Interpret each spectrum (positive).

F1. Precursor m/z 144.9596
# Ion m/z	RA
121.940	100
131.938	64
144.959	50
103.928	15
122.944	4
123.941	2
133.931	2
Reads as inorganic or metal-containing ion. (p = 0.80). RT 521 s.

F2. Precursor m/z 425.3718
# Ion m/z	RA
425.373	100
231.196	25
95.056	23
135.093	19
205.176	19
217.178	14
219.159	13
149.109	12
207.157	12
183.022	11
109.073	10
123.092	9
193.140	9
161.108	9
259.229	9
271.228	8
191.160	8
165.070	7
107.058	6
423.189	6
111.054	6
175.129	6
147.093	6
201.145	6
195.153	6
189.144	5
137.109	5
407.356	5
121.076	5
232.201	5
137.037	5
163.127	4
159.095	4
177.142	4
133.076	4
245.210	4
Low-mass fragments fit 133.076 C8H9N2+, 123.092 C7H11N2+, 121.076 C7H9N2+. Formula: undetermined. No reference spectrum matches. RT 520 s.

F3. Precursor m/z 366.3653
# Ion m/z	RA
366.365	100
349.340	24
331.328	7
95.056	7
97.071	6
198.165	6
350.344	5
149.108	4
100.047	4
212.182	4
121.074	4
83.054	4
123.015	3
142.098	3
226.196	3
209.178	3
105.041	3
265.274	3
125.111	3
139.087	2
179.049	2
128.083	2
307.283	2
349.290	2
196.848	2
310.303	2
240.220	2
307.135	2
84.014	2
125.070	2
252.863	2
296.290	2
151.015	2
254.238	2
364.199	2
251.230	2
Low-mass fragments fit 139.087 C7H11N2O+. Formula: undetermined. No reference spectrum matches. RT 529 s.

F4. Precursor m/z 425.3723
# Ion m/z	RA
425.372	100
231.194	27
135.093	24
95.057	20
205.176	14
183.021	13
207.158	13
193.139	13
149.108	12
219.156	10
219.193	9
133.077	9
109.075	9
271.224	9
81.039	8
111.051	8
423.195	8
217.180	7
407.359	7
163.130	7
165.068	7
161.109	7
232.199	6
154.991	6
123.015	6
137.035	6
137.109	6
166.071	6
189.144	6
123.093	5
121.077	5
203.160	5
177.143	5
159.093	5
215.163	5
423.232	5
Precursor loses H2O to 407.359. Low-mass fragments fit 109.075 C6H9N2+. Formula: undetermined. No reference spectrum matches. RT 520 s.

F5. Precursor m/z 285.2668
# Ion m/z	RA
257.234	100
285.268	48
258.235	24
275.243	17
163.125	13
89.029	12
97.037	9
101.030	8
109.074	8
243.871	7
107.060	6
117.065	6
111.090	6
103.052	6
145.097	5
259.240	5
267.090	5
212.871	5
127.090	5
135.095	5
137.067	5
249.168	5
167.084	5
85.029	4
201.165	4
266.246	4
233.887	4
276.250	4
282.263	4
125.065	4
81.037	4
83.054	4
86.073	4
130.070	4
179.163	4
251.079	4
Precursor loses C2H4 to 257.234. Formula: undetermined. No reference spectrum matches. RT 514 s.

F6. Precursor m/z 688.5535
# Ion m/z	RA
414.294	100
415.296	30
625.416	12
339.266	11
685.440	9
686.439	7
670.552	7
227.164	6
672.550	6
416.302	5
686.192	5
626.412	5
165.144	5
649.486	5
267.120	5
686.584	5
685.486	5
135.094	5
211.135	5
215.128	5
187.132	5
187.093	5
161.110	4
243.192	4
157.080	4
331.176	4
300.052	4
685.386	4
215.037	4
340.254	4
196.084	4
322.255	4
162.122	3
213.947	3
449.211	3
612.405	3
Best ion formula, uncertain: C42H74NO6+. RT 530 s.

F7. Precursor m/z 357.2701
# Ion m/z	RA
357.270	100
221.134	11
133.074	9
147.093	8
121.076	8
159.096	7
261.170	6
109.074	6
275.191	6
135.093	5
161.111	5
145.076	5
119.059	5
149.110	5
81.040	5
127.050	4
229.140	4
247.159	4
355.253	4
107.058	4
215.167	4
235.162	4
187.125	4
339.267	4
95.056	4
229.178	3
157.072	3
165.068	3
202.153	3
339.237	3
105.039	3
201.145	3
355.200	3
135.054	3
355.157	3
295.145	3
Low-mass fragments fit 145.076 C9H9N2+, 127.050 C5H7N2O2+, 121.076 C7H9N2+. Formula: undetermined. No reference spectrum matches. RT 525 s.

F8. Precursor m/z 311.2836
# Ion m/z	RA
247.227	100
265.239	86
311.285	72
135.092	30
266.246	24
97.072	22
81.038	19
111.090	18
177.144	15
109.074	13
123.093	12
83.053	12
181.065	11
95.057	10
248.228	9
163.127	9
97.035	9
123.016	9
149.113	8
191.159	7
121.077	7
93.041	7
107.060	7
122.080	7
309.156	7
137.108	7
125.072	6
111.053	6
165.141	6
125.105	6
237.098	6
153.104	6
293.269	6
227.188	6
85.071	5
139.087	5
Low-mass fragments fit 107.060 C6H7N2+. Formula: undetermined. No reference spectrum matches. RT 518 s.

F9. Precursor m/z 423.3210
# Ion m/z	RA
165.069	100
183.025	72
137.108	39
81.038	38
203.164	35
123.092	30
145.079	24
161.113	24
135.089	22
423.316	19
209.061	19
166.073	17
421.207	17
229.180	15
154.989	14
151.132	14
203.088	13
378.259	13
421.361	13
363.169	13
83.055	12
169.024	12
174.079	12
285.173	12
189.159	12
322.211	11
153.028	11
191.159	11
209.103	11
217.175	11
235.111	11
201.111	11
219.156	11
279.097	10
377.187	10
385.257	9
Low-mass fragments fit 169.024 C6H5N2O4+, 137.108 C8H13N2+, 123.092 C7H11N2+. Formula: undetermined. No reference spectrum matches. RT 512 s.

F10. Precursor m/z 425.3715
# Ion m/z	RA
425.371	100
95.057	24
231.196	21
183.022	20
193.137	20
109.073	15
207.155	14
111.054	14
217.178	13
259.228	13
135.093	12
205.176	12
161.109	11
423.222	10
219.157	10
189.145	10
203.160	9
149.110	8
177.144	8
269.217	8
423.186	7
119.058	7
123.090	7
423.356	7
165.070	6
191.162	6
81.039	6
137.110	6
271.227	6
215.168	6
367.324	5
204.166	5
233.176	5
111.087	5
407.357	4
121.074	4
Precursor loses H2O to 407.357. Formula: undetermined. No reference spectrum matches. RT 518 s.

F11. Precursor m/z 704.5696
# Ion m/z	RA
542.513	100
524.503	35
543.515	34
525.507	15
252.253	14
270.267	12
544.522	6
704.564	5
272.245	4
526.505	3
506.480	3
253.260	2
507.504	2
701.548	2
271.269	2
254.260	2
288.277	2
Likely formula C39H77NO9 ([M+H]+, ion C39H78NO9+). (p = 0.90). RT 513 s.
Peaks:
  704.564 C39H78NO9+ precursor
  542.513 C33H68NO4+ (C6H10O5 lost)
  524.503 C33H66NO3+ (C6H12O6 lost)

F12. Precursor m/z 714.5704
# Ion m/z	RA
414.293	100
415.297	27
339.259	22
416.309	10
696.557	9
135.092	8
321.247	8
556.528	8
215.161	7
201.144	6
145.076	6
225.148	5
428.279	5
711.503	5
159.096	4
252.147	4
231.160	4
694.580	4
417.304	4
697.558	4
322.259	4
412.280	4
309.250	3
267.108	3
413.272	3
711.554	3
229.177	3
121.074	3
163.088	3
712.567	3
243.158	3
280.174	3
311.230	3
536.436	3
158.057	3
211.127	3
Low-mass fragments fit 145.076 C9H9N2+, 135.092 C8H11N2+. Formula: undetermined. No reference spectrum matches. RT 534 s.

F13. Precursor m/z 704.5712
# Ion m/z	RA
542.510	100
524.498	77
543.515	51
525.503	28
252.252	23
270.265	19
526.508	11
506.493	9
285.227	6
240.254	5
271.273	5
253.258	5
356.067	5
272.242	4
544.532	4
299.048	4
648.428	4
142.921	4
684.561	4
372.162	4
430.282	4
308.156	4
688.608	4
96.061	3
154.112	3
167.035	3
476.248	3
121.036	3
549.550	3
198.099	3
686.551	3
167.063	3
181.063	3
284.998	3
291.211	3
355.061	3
Composition C39H78NO9+; not identified further. (p = 0.95). RT 512 s.
Peaks:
  544.532 C33H70NO4+ (C6H8O5 lost)
  543.515 C37H67O2+ (C2H11NO7 lost)
  524.498 C37H64O+•
  506.493 C33H64NO2+ (C6H14O7 lost)

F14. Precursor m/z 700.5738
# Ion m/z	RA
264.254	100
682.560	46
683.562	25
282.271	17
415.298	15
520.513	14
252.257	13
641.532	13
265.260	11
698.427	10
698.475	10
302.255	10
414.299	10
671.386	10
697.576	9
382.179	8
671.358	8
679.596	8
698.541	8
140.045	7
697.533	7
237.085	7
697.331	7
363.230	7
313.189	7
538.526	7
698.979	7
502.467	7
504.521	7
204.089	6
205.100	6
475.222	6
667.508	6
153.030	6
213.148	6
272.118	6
Best ion formula, uncertain: C40H78NO8+. Some main peaks are unassigned, so the spectrum may be mixed. RT 533 s.

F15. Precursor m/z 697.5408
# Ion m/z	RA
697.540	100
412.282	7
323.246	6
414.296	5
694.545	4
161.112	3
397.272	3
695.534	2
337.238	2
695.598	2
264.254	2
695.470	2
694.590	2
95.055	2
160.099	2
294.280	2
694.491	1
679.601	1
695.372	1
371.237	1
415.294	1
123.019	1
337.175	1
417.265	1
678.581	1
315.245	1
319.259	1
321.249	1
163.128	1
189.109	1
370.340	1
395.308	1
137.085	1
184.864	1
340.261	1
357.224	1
Low-mass fragments fit 123.019 C5H3N2O2+. Candidate ion formulas, none certain: C39H73N2O8+ (score 0.12, explains 50%). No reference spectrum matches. RT 523 s.

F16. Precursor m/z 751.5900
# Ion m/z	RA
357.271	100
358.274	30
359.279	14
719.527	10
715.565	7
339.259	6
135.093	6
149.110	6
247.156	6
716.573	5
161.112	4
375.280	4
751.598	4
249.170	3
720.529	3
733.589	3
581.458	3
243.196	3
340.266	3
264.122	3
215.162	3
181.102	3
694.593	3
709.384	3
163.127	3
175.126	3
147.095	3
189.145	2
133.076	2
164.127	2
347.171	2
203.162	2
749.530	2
Best ion formula, uncertain: C48H79O6+. The call may need more than this one scan. Some main peaks are unassigned, so the spectrum may be mixed. RT 525 s.

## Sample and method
Source: Homo sapiens
MS platform: maXis
Study design: Evaluation of a fecal sampling kit by LC-MS, comparing swab storage solutions of 95% versus 100% ethanol. Kit components (swabs, solutions) and solvents were run as blanks alongside human fecal swab samples.
Material: feces on swab
Treatment: storage in 95% ethanol
Data set: 20200205 FecalKit LCMS Evaluation
Keywords: fecal, swabs
Repository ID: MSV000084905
